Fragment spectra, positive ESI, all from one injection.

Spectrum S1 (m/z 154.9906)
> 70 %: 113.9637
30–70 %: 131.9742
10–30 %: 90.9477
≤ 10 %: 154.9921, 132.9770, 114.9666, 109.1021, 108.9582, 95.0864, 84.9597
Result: Likely inorganic or metal-containing ion. RT = 186 s

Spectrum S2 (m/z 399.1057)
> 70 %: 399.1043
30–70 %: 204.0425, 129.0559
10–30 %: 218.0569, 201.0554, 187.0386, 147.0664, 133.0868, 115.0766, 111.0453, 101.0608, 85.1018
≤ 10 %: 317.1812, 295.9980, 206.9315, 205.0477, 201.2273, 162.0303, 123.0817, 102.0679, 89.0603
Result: Best ion formula, uncertain: C19H20NaO8+. RT = 187 s.
Peak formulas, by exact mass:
399.1043 = C19H20NaO8+ precursor
218.0569 = C12H10O4+•
204.0425 = C11H8O4+•
201.0554 = C12H9O3+ (C7H11NaO5 lost)
187.0386 = C11H7O3+
162.0303 = C9H6O3+•
133.0868 = C6H13O3+
89.0603 = C4H9O2+
85.1018 = C6H13+

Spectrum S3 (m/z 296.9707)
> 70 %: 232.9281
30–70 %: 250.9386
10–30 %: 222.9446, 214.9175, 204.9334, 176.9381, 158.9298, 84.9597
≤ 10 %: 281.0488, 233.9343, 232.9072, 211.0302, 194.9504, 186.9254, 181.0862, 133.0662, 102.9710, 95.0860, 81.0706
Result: Likely inorganic or metal-containing ion. RT = 187 s

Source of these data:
Organism: Zea mays with Bacillus subtilis
Mass spectrometer: Q-Exactive
Preparation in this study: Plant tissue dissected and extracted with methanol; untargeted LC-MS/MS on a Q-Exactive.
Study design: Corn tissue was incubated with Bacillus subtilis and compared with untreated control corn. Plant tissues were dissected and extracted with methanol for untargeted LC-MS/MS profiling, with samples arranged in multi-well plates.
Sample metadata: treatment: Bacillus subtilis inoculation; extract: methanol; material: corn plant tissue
Dataset: Corn-Bacillus Interaction V
MassIVE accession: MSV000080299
